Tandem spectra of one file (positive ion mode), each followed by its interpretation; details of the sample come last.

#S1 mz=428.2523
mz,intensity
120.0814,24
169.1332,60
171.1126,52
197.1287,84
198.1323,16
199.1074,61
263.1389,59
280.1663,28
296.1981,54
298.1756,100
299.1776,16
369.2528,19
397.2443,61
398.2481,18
Low-mass fragments fit 120.0814 C8H10N+. Possible markers: 120.0814 (phenylalanine immonium). No confident formula. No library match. It comes off at 4.0 min.

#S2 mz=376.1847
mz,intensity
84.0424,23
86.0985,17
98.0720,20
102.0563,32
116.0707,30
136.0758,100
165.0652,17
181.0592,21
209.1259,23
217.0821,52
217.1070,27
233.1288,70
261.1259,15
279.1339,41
Low-mass fragments fit 136.0758 C8H10NO+, 116.0707 C5H10NO2+. Possible markers: 136.0758 (tyrosine immonium). No confident formula. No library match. It comes off at 1.4 min.

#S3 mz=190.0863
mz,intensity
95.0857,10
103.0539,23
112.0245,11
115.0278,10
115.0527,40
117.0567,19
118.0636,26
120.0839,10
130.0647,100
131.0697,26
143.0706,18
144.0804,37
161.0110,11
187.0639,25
C11H12NO2+; most likely C11H11NO2 as [M+H]+. No structure assigned. It comes off at 4.6 min.

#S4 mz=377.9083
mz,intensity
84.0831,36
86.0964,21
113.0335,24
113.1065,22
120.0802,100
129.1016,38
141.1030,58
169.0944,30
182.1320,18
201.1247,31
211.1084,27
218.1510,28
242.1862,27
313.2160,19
Low-mass fragments fit 141.1030 C7H13N2O+, 120.0802 C8H10N+, 113.1065 C6H13N2+, 113.0335 C4H5N2O2+, 86.0964 C5H12N+. Possible markers: 120.0802 (phenylalanine immonium), 86.0964 (leucine or isoleucine immonium). No confident formula. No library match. It comes off at 3.9 min.

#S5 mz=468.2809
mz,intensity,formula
84.0811,17,C5H10N+
129.1020,23,C6H13N2O+
130.0864,27,C6H12NO2+
147.1125,48,C6H15N2O2+
181.0966,100,C9H13N2O2+
183.1488,8,C10H19N2O+
188.0719,8,
209.0919,73,C10H13N2O3+
210.0932,9,
260.1950,14,C12H26N3O3+
295.1246,11,
297.1402,9,
373.1671,7,
468.2806,80,precursor
C22H38N5O6+; most likely C22H37N5O6 as [M+H]+. No structure assigned. It comes off at 2.2 min.
Ranked candidates for C22H37N5O6 [M+H]+: CC(C)CC(NC(=O)C1CCCN1C(=O)C1CCC(=O)N1)C(=O)NC(CCCCN)C(=O)O (in silico), p=0.13; CCC(C)C(NC(=O)C1CCCN1C(=O)C1CCC(=O)N1)C(=O)NC(CCCCN)C(=O)O (in silico), p=0.05; other, p=0.82

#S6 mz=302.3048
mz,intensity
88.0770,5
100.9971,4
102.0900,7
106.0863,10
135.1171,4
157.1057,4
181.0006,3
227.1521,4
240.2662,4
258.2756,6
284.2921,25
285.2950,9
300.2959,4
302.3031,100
Tentative composition C18H40NO2+. It comes off at 6.0 min.

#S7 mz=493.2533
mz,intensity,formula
109.0981,11,
112.0709,7,
173.1344,9,
176.9930,62,C3H7NaO5P+
195.0030,100,C3H9NaO6P+
196.0060,7,
269.0423,22,
299.2577,59,C18H35O3+
300.2634,21,
401.2047,23,C18H35NaO6P+
419.2094,20,
475.2409,9,C21H41NaO8P+
490.3172,7,
493.2527,66,precursor
Probably LPG 15:0, C21H43O9P, as [M+Na]+. It comes off at 6.3 min.

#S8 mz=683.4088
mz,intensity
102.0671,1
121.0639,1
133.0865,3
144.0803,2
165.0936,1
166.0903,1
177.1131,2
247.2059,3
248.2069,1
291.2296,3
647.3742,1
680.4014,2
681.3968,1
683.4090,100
Low-mass fragments fit 144.0803 C10H10N+, 133.0865 C6H13O3+. Possible markers: 133.0865 (polyethylene glycol unit). No confident formula. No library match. It comes off at 6.9 min.

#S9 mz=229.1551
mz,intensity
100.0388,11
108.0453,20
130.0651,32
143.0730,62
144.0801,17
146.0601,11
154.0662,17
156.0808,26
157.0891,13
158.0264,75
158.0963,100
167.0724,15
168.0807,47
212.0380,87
Tentative composition C11H21N2O3+. This scan alone may not settle the call. Some main peaks are unassigned, so the spectrum may be mixed. It comes off at 2.4 min.

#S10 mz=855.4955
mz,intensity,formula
197.1295,8,C10H17N2O2+
263.1387,21,C14H19N2O3+
296.1945,6,
298.1754,19,
299.1786,5,
360.1913,100,
361.1938,21,
369.2466,7,
397.2436,30,
398.2477,8,
468.3163,6,
496.3112,33,
497.3143,9,
855.4956,15,precursor
Tentatively CC(C)C(NC(=O)C(NC(=O)C1CCCN1C(=O)C(N)C(C)O)C(C)C)C(=O)NC(C(=O)N1CCCC1C(=O)N1CCCC1C(=O)NC(Cc1ccccc1)C(=O)O)C(C)C or a related isomer (C43H66N8O10, [M+H]+). It comes off at 4.0 min.
Ranked candidates for C43H66N8O10 [M+H]+: CC(C)C(NC(=O)C(NC(=O)C1CCCN1C(=O)C(N)C(C)O)C(C)C)C(=O)NC(C(=O)N1CCCC1C(=O)N1CCCC1C(=O)NC(Cc1ccccc1)C(=O)O)C(C)C, p=0.61; other, p=0.39

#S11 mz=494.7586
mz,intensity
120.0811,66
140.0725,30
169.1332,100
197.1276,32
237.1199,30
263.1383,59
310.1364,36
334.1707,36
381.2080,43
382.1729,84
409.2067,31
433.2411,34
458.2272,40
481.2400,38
Low-mass fragments fit 120.0811 C8H10N+. Possible markers: 120.0811 (phenylalanine immonium). No confident formula. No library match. It comes off at 4.3 min.

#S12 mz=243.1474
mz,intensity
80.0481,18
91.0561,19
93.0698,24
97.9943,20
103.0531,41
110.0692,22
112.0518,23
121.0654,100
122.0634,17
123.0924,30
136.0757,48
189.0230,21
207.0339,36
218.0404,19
Low-mass fragments fit 123.0924 C7H11N2+, 121.0654 C8H9O+, 93.0698 C7H9+. No confident formula. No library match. It comes off at 1.4 min.

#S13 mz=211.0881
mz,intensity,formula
115.0504,21,
134.9414,14,
134.9583,12,
134.9884,17,
139.0088,12,
140.0508,15,
142.0643,32,C10H8N+
167.0603,28,C11H7N2+
168.0708,16,
169.0754,100,C11H9N2+
170.0823,25,
193.0752,96,C13H9N2+
194.0809,41,
211.0851,65,precursor
[M+H]+ of C13H10N2O, probably 1-acetyl beta carboline, CC(=O)c1nccc2c1[nH]c1ccccc12. This scan alone may not settle the call. It comes off at 4.8 min.
Ranked candidates for C13H10N2O [M+H]+: 1-acetyl beta carboline, CC(=O)c1nccc2c1[nH]c1ccccc12, p=0.87; other, p=0.13

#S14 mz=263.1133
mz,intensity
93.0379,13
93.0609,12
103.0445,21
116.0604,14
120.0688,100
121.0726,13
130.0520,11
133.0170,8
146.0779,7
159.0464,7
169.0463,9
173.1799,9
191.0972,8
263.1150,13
No confident formula. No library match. It comes off at 2.7 min.

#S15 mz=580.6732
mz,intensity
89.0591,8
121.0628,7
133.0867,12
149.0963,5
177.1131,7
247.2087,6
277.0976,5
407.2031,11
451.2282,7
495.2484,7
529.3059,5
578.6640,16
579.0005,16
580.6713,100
Low-mass fragments fit 149.0963 C10H13O+, 133.0867 C6H13O3+, 89.0591 C4H9O2+. Possible markers: 133.0867 (polyethylene glycol unit), 89.0591 (polyethylene glycol unit). No confident formula. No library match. It comes off at 6.8 min.

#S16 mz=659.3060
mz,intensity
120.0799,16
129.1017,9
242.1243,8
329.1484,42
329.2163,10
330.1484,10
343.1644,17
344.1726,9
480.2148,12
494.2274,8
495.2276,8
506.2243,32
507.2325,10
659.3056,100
Low-mass fragments fit 120.0799 C8H10N+. Possible markers: 120.0799 (phenylalanine immonium). No confident formula. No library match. It comes off at 4.3 min.

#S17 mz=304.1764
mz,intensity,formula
84.0798,10,C5H10N+
91.0548,15,C7H7+
98.0610,35,C5H8NO+
99.0617,8,
120.0808,30,C8H10N+
129.1024,12,C6H13N2O+
130.0664,12,
172.1118,13,C12H14N+
175.0848,17,C8H9N5+•
200.1075,37,C13H14NO+
217.1331,33,C13H17N2O+
245.1276,100,C14H17N2O2+
246.1298,15,
304.1768,19,precursor
Likely N=C(N)NCCCC1NC(=O)C(Cc2ccccc2)NC1=O or a close isomer (C15H21N5O2, [M+H]+). It comes off at 1.5 min.
Ranked candidates for C15H21N5O2 [M+H]+: N=C(N)NCCCC1NC(=O)C(Cc2ccccc2)NC1=O, p=0.76; other, p=0.24

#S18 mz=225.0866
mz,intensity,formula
106.0653,10,C7H8N+
119.0596,23,C7H7N2+
121.0750,11,C7H9N2+
133.0760,100,C8H9N2+
134.0797,21,
137.0697,10,
147.0545,7,C8H7N2O+
156.9749,8,
161.0693,19,
170.0664,8,
174.9848,7,
179.0807,26,C9H11N2O2+
180.0883,8,
207.0745,29,
C10H13N2O4+; most likely C10H12N2O4 as [M+H]+. No structure assigned. It comes off at 2.1 min.
Ranked candidates for C10H12N2O4 [M+H]+: 3-[5-(2-carboxyethyl)pyrazin-2-yl]propanoic acid, O=C(O)CCc1cnc(CCC(=O)O)cn1, p=0.39; other, p=0.61

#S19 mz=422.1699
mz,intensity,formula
207.0861,6,
235.0878,5,C15H11N2O+
263.0813,100,C16H11N2O2+
264.0845,21,
281.0911,25,C16H13N2O3+
282.0946,6,
291.0764,9,C17H11N2O3+
292.0815,4,
309.0862,21,C17H13N2O4+
310.0820,6,C16H12N3O4+
311.0871,4,
313.2069,5,
324.1039,3,
331.2120,5,
C23H24N3O5+; most likely C23H23N3O5 as [M+H]+. No structure assigned. It comes off at 5.6 min.
Ranked candidates for C23H23N3O5 [M+H]+: CC(C)CC(NC(=O)c1cc2c([nH]c3ccccc32)c(-c2ccc(CO)o2)n1)C(=O)O (in silico), p=0.11; CCC(C)C(NC(=O)c1cc2c([nH]c3ccccc32)c(-c2ccc(CO)o2)n1)C(=O)O (in silico), p=0.08; other, p=0.81

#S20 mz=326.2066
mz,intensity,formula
115.0863,12,C5H11N2O+
119.0587,31,
126.0575,13,
136.0783,13,
175.1231,44,C11H15N2+
183.1507,16,
221.0904,14,
229.1544,100,C11H21N2O3+
230.1610,22,
276.1471,12,C15H20N2O3+•
283.1141,15,
308.1631,29,
309.1580,12,
326.2043,12,precursor
C16H28N3O4+; most likely C16H27N3O4 as [M+H]+. No structure assigned. This scan alone may not settle the call. It comes off at 1.9 min.
Ranked candidates for C16H27N3O4 [M+H]+: Pro-Pro-Ile, CCC(C)C(NC(=O)C1CCCN1C(=O)C1CCCN1)C(=O)O, p=0.15; Pro-Pro-Leu, CC(C)CC(NC(=O)C1CCCN1C(=O)C1CCCN1)C(=O)O, p=0.14; CC(C)C(NC(=O)C1CCN(C(=O)C2CCCN2)CC1)C(=O)O, p=0.06; other, p=0.65

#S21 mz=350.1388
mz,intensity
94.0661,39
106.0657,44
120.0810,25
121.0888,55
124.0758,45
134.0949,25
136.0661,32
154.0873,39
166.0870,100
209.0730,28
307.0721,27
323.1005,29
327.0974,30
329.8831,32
Low-mass fragments fit 166.0870 C9H12NO2+, 124.0758 C7H10NO+, 120.0810 C8H10N+, 106.0657 C7H8N+, 94.0661 C6H8N+. Possible markers: 120.0810 (phenylalanine immonium). No confident formula. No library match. It comes off at 5.2 min.

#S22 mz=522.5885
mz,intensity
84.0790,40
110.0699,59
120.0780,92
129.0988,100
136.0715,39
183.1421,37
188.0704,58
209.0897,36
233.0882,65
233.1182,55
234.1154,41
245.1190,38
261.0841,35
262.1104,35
No confident formula. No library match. It comes off at 3.6 min.

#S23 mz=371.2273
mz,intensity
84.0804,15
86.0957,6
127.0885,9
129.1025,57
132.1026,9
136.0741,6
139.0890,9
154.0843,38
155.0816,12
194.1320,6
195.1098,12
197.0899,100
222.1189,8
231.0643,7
Low-mass fragments fit 132.1026 C6H14NO2+, 129.1025 C6H13N2O+, 86.0957 C5H12N+, 84.0804 C5H10N+. No confident formula. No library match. It comes off at 2.0 min.

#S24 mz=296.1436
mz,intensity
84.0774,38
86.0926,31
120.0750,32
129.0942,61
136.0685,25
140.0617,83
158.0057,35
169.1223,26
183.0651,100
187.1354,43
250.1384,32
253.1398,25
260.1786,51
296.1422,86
Neutral losses: CH2O2 to 250.1384. No confident formula. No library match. It comes off at 3.3 min.

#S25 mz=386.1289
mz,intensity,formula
98.9755,9,
106.0655,10,C7H8N+
108.0457,11,
147.1156,5,
153.0791,5,
157.0484,6,
202.1009,5,
215.0897,14,C14H15S+
229.1088,100,C12H13N4O+
230.1150,34,
231.1239,36,C12H15N4O+
232.1269,6,
293.0693,15,C12H13N4O3S+
386.1276,42,precursor
C18H20N5O3S+; most likely C18H19N5O3S as [M+H]+. No structure assigned. It comes off at 5.6 min.
Ranked candidates for C18H19N5O3S [M+H]+: Nc1ccc(S(=O)(=O)Nc2nc3ccccc3nc2N2CCOCC2)cc1, p=0.10; other, p=0.90

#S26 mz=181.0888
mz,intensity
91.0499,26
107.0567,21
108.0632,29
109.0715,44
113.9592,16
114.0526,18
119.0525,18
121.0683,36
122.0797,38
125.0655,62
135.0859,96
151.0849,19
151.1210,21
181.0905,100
Neutral losses: C2H4O2 to 121.0683. No confident formula. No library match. It comes off at 2.5 min.

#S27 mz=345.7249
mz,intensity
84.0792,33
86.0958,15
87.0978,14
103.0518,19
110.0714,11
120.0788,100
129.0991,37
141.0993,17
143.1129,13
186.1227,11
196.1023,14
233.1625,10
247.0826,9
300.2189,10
Low-mass fragments fit 86.0958 C5H12N+. No confident formula. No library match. It comes off at 3.6 min.

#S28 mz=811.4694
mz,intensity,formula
155.0808,5,C7H11N2O2+
169.1330,7,C9H17N2O+
197.1295,7,C10H17N2O2+
226.1536,5,
254.1504,16,C12H20N3O3+
263.1378,20,C14H19N2O3+
325.2231,13,
353.2195,17,
360.1914,100,
361.1941,21,
362.1960,4,
424.2914,11,
452.2858,16,
811.4672,7,precursor
Tentative composition C41H63N8O9+. It comes off at 4.0 min.

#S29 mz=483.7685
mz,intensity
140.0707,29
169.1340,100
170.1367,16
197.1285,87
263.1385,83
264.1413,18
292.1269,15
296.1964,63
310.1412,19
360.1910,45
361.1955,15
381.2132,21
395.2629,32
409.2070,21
Low-mass fragments fit 169.1340 C9H17N2O+. No confident formula. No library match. It comes off at 4.2 min.

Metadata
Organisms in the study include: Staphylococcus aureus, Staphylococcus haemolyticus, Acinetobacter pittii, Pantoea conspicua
Acquired on: maXis
Study design: Bacterial isolates from the International Space Station were extracted with 50% methanol and profiled by C18 LC-MS/MS in positive mode. The study pairs metabolomic data with metagenomes of each isolate. Runs include isolate samples, solvent and resuspension buffer blanks.
This injection: method: C18 reversed phase, positive mode, maXis Impact; extract: 50% methanol
Study: Metabolome vs Metagenome Project
Keywords: Bacteria, ISS
